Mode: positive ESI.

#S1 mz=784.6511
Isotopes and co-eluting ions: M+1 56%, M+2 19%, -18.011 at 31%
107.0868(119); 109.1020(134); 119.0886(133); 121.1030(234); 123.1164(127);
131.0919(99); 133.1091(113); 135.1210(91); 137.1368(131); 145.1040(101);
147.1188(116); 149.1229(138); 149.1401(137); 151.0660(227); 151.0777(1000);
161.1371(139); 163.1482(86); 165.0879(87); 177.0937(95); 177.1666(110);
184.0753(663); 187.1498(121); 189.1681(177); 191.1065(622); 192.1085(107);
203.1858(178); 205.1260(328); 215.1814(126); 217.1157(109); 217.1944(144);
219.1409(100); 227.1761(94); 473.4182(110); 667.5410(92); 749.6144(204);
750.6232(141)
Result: Mass differences fit H2O + NH3 to 749.6144. By mass alone: 163.1482 C12H19+, 149.1401 C5H17N4O+, 123.1164 C9H15+, 109.1020 C8H13+. It comes off at 5.5 min. Collision energy 20.

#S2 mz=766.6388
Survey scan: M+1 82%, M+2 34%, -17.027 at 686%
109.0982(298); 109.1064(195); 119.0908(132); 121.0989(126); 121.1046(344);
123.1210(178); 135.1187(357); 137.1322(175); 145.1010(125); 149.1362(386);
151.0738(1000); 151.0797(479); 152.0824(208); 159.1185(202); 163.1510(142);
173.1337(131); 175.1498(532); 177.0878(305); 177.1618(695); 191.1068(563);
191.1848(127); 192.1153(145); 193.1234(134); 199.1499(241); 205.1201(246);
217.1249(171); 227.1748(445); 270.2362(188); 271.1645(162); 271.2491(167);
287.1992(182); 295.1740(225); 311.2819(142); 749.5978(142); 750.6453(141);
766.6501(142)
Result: By mass alone: 145.1010 C11H13+, 137.1322 C10H17+. It comes off at 5.5 min. Collision energy 20.

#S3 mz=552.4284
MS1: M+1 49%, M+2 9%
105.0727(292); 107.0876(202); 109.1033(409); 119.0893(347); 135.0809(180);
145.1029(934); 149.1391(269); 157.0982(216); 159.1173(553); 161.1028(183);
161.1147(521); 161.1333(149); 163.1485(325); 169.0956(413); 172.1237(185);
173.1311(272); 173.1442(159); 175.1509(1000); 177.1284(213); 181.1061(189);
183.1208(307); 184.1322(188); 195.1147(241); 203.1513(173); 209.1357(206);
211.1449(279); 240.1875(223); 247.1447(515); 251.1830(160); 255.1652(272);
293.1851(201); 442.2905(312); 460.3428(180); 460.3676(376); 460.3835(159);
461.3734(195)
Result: By mass alone: 163.1485 C12H19+, 161.1333 C12H17+, 159.1173 C12H15+, 149.1391 C5H17N4O+, 135.0809 C9H11O+. It comes off at 5.5 min. Collision energy 20.

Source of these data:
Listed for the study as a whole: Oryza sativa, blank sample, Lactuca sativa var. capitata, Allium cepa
Instrument: Waters Xevo G2 Q-Tof
Sample: organism: Glehnia littoralis; tissue: leaf, stem
Data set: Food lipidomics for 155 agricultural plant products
